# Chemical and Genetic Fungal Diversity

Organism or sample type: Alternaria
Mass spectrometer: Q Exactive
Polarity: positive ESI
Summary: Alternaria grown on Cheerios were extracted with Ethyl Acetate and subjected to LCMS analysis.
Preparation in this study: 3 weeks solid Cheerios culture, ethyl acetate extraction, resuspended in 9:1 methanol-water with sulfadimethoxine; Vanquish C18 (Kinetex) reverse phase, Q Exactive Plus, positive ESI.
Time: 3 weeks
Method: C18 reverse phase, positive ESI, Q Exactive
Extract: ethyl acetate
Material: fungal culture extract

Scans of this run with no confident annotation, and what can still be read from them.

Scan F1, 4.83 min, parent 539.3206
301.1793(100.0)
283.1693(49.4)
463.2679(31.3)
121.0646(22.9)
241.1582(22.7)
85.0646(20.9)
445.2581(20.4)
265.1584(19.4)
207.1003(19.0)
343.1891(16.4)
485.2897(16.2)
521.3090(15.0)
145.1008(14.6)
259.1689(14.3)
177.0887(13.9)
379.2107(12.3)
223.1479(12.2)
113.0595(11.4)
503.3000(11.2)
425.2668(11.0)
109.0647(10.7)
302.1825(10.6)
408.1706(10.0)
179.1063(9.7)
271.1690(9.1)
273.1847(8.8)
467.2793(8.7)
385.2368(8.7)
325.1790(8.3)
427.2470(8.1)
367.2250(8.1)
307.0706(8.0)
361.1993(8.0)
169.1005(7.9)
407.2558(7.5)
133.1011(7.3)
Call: Tentative composition C29H47O9+.
Peak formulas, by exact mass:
85.0646 C5H9O+
109.0647 C7H9O+
113.0595 C6H9O2+
121.0646 C8H9O+
133.1011 C10H13+
145.1008 C11H13+
169.1005 C13H13+
179.1063 C11H15O2+
207.1003 C12H15O3+
223.1479 C17H19+
241.1582 C17H21O+
259.1689 C17H23O2+
265.1584 C19H21O+
271.1690 C18H23O2+
273.1847 C18H25O2+
283.1693 C19H23O2+
301.1793 C19H25O3+
361.1993 C21H29O5+
379.2107 C21H31O6+
407.2558 C27H35O3+
425.2668 C27H37O4+
427.2470 C26H35O5+
445.2581 C26H37O6+ (loss of C3H10O3)
463.2679 C26H39O7+ (loss of C3H8O2)
467.2793 C29H39O5+ (loss of H8O4)
485.2897 C29H41O6+ (loss of 3 H2O)
503.3000 C29H43O7+ (loss of 2 H2O)
521.3090 C29H45O8+ (loss of H2O)

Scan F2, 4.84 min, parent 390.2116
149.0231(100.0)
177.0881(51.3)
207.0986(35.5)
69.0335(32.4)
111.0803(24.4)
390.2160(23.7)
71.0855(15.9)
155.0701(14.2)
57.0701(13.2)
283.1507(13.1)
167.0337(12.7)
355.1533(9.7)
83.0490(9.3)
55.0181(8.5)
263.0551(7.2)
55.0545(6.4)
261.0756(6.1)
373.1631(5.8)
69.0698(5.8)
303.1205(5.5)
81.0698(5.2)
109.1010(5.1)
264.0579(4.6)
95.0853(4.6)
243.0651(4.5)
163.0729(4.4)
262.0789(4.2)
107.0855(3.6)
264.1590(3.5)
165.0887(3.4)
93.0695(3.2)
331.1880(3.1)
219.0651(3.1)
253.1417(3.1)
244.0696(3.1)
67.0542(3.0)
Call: Low-mass fragments fit 155.0701 C8H11O3+, 111.0803 C7H11O+, 109.1010 C8H13+, 83.0490 C5H7O+, 81.0698 C6H9+, 71.0855 C5H11+, 69.0698 C5H9+, 69.0335 C4H5O+, 57.0701 C4H9+, 55.0545 C4H7+, 55.0181 C3H3O+. No confident formula. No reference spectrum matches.

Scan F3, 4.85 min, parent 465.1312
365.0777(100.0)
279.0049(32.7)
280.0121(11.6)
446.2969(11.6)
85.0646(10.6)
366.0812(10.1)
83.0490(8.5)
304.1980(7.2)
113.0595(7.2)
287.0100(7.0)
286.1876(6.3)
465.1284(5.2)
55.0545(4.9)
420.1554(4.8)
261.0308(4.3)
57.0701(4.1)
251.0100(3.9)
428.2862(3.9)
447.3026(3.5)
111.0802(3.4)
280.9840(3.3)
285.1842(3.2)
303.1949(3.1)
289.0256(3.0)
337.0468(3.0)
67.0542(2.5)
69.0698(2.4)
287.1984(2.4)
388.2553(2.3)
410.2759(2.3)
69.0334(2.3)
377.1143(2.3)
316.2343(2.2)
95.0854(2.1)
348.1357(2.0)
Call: Tentative composition C29H21O6+. May be an in-source fragment.

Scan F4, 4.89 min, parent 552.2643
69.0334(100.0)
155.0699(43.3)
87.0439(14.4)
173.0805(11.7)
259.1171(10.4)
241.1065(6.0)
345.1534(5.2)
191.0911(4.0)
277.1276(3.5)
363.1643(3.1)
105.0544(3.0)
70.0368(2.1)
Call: [M+NH4]+ of C24H38O13, probably CC(O)CC(=O)OC(C)CC(=O)OC(C)CC(=O)OC(C)CC(=O)OC(C)CC(=O)OC(C)CC(=O)O.
Peak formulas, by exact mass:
69.0334 C4H5O+
87.0439 C4H7O2+
155.0699 C8H11O3+
173.0805 C8H13O4+
191.0911 C8H15O5+
241.1065 C12H17O5+
259.1171 C12H19O6+
345.1534 C16H25O8+
Possible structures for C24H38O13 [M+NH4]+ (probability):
79% CC(O)CC(=O)OC(C)CC(=O)OC(C)CC(=O)OC(C)CC(=O)OC(C)CC(=O)OC(C)CC(=O)O
21% not listed

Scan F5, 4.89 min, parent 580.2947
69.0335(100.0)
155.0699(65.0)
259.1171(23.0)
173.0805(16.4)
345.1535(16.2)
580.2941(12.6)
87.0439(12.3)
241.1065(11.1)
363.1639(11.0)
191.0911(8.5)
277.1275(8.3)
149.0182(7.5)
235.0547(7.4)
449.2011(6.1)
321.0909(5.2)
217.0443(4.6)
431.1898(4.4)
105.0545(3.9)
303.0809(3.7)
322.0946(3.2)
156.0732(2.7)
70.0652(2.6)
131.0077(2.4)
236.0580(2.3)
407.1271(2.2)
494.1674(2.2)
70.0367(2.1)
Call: Likely formula C26H42O13 ([M+NH4]+, ion C26H46NO13+). Class: Carboxylic acids and derivatives.
Peak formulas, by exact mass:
69.0335 C4H5O+
87.0439 C4H7O2+
155.0699 C8H11O3+
173.0805 C8H13O4+
191.0911 C8H15O5+
241.1065 C12H17O5+
259.1171 C12H19O6+
277.1275 C12H21O7+
345.1535 C16H25O8+
363.1639 C16H27O9+
431.1898 C20H31O10+
449.2011 C20H33O11+
580.2941 C26H46NO13+ (precursor)
Possible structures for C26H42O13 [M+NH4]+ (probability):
22% CCOC(=O)CC(C)OC(=O)CC(C)OC(=O)CC(C)OC(=O)CC(C)OC(=O)CC(C)OC(=O)CC(C)O (in silico)
78% not listed

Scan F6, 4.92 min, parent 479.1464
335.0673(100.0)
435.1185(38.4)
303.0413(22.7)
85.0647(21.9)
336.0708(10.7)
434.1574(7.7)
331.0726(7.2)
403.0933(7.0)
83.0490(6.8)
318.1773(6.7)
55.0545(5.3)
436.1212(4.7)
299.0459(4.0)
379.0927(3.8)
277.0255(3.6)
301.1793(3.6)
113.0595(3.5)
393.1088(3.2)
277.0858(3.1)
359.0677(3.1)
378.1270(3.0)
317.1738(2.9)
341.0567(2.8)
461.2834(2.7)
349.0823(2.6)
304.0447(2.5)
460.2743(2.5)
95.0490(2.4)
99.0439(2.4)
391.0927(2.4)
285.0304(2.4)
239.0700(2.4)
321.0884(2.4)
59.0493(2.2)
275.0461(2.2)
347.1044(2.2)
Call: Low-mass fragments fit 85.0647 C5H9O+, 83.0490 C5H7O+, 55.0545 C4H7+. No confident formula. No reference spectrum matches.

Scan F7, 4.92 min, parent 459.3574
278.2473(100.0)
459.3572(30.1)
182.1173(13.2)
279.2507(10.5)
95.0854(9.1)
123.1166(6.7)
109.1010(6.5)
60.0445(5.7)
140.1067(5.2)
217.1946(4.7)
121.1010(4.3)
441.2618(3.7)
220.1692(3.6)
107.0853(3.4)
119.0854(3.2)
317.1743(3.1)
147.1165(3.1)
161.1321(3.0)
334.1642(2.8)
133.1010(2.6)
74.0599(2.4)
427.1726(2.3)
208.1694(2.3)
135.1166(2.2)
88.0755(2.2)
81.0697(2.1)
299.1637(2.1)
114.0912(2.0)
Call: Tentative composition C28H47N2O3+.
Peak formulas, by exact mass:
60.0445 C2H6NO+
95.0854 C7H11+
109.1010 C8H13+
121.1010 C9H13+
123.1166 C9H15+
140.1067 C8H14NO+
182.1173 C10H16NO2+
217.1946 C16H25+
278.2473 C18H32NO+
459.3572 C28H47N2O3+ (precursor)

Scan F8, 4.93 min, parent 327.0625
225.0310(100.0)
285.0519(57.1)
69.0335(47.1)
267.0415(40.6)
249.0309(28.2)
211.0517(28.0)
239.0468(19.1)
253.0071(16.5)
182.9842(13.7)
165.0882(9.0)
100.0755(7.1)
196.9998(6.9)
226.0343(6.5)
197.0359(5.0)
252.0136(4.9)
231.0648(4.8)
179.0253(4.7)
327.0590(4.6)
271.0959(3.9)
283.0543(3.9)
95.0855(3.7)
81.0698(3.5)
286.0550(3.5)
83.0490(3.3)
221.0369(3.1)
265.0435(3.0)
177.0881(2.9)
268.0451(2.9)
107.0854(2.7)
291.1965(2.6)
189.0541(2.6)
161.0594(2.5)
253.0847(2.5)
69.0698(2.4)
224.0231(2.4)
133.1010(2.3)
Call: Likely formula C15H15ClO6 ([M+H]+, ion C15H16ClO6+).
Peak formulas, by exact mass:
69.0335 C4H5O+
179.0253 C10H8ClO+
182.9842 C8H4ClO3+
196.9998 C9H6ClO3+
197.0359 C10H10ClO2+
211.0517 C11H12ClO2+
225.0310 C11H10ClO3+
231.0648 C13H11O4+ (loss of C2H5ClO2)
239.0468 C12H12ClO3+ (loss of C3H4O3)
249.0309 C13H10ClO3+ (loss of C2H6O3)
267.0415 C13H12ClO4+ (loss of C2H4O2)
285.0519 C13H14ClO5+ (loss of C2H2O)
327.0590 C15H16ClO6+ (precursor)

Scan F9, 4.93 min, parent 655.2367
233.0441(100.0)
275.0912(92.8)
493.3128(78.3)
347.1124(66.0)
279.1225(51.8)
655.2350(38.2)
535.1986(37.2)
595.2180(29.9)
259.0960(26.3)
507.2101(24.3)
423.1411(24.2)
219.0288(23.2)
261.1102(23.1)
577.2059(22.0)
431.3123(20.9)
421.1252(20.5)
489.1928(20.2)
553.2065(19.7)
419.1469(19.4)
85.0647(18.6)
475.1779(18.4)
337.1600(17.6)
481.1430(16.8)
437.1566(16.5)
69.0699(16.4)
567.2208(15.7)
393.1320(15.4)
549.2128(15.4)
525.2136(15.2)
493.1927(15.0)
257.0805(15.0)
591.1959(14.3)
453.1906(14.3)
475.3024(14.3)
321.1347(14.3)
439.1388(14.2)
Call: Tentative composition C34H39O13+. This scan alone may not settle the call.
Peak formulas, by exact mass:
69.0699 C5H9+
85.0647 C5H9O+
219.0288 C11H7O5+
233.0441 C12H9O5+
257.0805 C15H13O4+
259.0960 C15H15O4+
275.0912 C15H15O5+
279.1225 C15H19O5+
347.1124 C18H19O7+
393.1320 C23H21O6+
419.1469 C25H23O6+
439.1388 C24H23O8+
453.1906 C26H29O7+
549.2128 C31H33O9+
553.2065 C30H33O10+
567.2208 C31H35O10+ (loss of C3H4O3)
577.2059 C32H33O10+ (loss of C2H6O3)
595.2180 C32H35O11+ (loss of C2H4O2)
655.2350 C34H39O13+ (precursor)

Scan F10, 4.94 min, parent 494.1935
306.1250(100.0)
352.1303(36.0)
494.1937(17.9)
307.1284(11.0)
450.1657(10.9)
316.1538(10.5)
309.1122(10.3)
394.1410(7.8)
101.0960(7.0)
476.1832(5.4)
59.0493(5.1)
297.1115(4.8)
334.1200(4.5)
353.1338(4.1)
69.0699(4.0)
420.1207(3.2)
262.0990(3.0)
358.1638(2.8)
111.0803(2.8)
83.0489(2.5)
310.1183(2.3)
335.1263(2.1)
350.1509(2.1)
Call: Low-mass fragments fit 101.0960 C6H13O+, 59.0493 C3H7O+. No confident formula. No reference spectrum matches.

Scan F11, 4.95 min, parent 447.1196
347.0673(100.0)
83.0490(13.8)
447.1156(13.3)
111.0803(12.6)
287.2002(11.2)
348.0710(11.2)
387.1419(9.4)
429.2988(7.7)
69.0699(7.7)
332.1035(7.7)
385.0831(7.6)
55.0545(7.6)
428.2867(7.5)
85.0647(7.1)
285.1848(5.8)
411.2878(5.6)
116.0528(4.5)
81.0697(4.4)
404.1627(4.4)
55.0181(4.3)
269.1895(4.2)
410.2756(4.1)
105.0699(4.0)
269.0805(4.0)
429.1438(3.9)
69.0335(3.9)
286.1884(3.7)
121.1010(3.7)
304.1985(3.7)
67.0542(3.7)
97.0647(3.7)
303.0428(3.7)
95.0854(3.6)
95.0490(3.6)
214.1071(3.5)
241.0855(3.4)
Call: Low-mass fragments fit 111.0803 C7H11O+, 85.0647 C5H9O+, 83.0490 C5H7O+, 69.0699 C5H9+, 55.0545 C4H7+. No confident formula. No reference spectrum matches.

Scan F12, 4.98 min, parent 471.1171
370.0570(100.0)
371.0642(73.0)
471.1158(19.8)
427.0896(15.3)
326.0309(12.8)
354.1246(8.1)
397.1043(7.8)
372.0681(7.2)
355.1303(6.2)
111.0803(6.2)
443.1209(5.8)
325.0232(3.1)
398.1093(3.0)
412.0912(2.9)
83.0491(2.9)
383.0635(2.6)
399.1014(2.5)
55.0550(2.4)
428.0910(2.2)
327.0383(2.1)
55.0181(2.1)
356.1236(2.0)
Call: Low-mass fragments fit 111.0803 C7H11O+. Tentative formulas, best first: C18H23N4O9S+ 0.20. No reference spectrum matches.

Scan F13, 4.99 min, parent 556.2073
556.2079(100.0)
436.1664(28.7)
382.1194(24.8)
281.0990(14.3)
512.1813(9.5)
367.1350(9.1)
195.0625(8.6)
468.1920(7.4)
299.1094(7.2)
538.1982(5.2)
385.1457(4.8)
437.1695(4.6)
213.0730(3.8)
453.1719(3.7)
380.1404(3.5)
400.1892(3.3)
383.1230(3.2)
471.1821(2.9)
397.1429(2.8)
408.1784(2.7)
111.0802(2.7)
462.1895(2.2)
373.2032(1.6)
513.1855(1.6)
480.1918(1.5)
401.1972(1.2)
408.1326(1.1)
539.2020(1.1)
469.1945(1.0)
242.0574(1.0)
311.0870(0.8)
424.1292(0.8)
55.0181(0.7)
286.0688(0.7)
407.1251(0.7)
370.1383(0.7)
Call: Precursor loses H2O to 538.1982. Low-mass fragments fit 111.0802 C7H11O+. Tentative formulas, best first: C26H35N3NaO7S+ 0.30. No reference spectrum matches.

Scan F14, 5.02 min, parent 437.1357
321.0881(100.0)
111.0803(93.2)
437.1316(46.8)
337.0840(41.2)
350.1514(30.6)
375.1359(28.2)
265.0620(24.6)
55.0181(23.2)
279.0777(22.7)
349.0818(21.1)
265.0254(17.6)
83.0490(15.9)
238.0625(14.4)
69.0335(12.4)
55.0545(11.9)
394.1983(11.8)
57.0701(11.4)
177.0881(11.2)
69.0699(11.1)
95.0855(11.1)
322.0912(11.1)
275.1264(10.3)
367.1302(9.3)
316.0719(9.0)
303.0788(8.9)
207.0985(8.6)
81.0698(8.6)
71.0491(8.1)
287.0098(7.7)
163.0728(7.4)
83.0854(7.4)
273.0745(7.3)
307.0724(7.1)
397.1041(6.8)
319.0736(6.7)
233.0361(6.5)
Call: Low-mass fragments fit 111.0803 C7H11O+, 95.0855 C7H11+, 83.0854 C6H11+, 83.0490 C5H7O+, 81.0698 C6H9+, 71.0491 C4H7O+, 69.0699 C5H9+, 69.0335 C4H5O+, 57.0701 C4H9+, 55.0545 C4H7+, 55.0181 C3H3O+. Tentative formulas, best first: C22H26ClO7+ 0.24. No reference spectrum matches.

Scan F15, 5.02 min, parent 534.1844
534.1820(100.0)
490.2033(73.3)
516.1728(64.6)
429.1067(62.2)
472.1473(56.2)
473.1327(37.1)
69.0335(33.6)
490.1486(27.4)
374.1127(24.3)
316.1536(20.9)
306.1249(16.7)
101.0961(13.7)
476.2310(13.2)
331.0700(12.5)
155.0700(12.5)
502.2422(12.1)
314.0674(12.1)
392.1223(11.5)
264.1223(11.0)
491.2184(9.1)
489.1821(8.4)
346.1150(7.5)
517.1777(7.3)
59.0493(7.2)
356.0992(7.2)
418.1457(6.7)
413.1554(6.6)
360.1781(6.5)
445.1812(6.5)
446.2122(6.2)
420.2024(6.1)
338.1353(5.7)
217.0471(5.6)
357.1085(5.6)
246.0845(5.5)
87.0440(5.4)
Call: Precursor loses H2O to 516.1728. Low-mass fragments fit 155.0700 C8H11O3+, 101.0961 C6H13O+, 87.0440 C4H7O2+, 69.0335 C4H5O+, 59.0493 C3H7O+. No confident formula. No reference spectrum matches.

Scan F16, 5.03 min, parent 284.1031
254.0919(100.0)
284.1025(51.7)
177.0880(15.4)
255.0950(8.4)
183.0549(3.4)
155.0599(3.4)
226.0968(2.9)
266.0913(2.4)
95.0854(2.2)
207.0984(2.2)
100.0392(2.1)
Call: Precursor loses CH2O to 254.0919. Tentative formulas, best first: C15H14N3O3+ 0.65. If right, neutral C15H13N3O3, [M+H]+. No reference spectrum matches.
